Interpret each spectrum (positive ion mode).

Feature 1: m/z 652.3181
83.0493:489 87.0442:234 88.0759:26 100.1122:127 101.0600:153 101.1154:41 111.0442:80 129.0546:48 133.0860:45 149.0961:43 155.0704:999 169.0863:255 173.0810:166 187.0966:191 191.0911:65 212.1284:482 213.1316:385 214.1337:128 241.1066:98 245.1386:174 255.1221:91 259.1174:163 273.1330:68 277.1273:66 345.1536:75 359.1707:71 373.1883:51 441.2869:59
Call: Ion formula C29H50NO15+; adduct and structure open. Likely class: Carboxylic acids and derivatives. A better scan would help confirm this. (p = 0.97). Elutes at 556 s.

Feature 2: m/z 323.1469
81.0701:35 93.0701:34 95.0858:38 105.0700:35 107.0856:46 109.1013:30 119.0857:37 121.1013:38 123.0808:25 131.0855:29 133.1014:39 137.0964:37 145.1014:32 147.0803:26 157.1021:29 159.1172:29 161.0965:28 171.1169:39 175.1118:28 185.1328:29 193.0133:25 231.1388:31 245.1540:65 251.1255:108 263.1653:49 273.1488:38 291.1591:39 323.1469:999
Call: Ion formula probably C15H24NaO6+. A better scan would help confirm this. (p = 0.80). Elutes at 557 s.

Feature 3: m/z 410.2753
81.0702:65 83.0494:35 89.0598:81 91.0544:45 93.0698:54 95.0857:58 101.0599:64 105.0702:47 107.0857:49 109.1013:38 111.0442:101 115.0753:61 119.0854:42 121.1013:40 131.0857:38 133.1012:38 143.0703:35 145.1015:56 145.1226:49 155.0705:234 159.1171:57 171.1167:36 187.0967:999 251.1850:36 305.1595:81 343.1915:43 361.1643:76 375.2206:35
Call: Peaks explained: 187.0967 C9H15O4+, 155.0705 C8H11O3+, 111.0442 C6H7O2+. [M+NH4]+ of C19H36O8; a weak lead is CCCCCOCCOCCOCCOCCOC(=O)CCCCC(=O)O or something close to it. (p = 0.51). Elutes at 554 s.

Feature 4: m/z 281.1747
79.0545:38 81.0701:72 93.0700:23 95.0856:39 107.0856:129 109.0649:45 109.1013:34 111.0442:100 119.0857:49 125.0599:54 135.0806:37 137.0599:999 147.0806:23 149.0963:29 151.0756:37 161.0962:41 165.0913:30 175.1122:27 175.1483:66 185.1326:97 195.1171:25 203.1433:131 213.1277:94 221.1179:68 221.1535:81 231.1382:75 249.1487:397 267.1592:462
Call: Mass differences fit CH4O to 249.1487. Fragment formulas: 267.1592 C15H23O4+, 249.1487 C15H21O3+, 203.1433 C14H19O+, 137.0599 C8H9O2+. C16H25O4+; most likely C16H24O4 as [M+H]+. No structure assigned. (p = 0.86). Elutes at 554 s.

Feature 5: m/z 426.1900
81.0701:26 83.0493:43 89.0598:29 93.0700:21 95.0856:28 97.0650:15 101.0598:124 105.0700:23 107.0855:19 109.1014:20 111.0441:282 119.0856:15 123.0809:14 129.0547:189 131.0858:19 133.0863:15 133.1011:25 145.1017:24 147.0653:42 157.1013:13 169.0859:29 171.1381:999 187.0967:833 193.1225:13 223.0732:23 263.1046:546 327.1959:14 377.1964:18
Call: C18H33ClNO8+; most likely C18H29ClO8 as [M+NH4]+. No structure assigned. This ion alone may not settle the call. (p = 0.80). Elutes at 552 s.

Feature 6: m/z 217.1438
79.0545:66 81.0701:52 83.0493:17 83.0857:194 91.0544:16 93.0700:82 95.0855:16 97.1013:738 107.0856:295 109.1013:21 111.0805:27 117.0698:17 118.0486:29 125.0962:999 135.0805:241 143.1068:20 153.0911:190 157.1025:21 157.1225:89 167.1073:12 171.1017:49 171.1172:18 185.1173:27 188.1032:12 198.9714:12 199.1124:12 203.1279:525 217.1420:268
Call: Fragment formulas: 203.1279 C10H19O4+, 125.0962 C8H13O+, 107.0856 C8H11+, 97.1013 C7H13+. Likely Dimethyl azelate, COC(=O)CCCCCCCC(=O)OC (C11H20O4, [M+H]+). Likely class: Fatty Acyls. (p = 0.71). Elutes at 556 s.
Chance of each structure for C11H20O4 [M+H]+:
  Dimethyl azelate, COC(=O)CCCCCCCC(=O)OC: 0.71
  10-Methoxy-10-oxodecanoic acid, COC(=O)CCCCCCCCC(=O)O: 0.04
  not listed: 0.25

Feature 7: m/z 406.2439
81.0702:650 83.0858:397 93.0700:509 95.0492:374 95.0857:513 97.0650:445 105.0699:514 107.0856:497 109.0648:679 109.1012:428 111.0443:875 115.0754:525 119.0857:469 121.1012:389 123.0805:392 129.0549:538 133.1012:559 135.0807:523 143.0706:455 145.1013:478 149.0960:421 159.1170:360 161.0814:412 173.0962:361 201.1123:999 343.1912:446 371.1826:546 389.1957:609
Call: Assigned ions: 201.1123 C10H17O4+, 111.0443 C6H7O2+, 109.0648 C7H9O+, 81.0702 C6H9+. C19H36NO8+; most likely C19H32O8 as [M+NH4]+. No structure assigned. (p = 0.72). Elutes at 551 s.

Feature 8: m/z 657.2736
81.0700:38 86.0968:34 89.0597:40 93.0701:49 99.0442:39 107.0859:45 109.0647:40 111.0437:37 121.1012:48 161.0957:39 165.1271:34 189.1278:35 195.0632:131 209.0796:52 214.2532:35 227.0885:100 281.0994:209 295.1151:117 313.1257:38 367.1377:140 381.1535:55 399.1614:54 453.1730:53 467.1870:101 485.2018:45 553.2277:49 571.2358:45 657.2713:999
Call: Fragments with one fitting formula: 121.1012 C9H13+, 111.0437 C6H7O2+, 109.0647 C7H9O+, 107.0859 C8H11+, 99.0442 C5H7O2+, 93.0701 C7H9+, 89.0597 C4H9O2+, 81.0700 C6H9+. Often a marker: 89.0597 (polyethylene glycol unit); isomers are possible. Formula: undetermined. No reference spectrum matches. Elutes at 557 s.

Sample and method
Source given for the study: environmental samples
Acquired on: Q Exactive
Sample: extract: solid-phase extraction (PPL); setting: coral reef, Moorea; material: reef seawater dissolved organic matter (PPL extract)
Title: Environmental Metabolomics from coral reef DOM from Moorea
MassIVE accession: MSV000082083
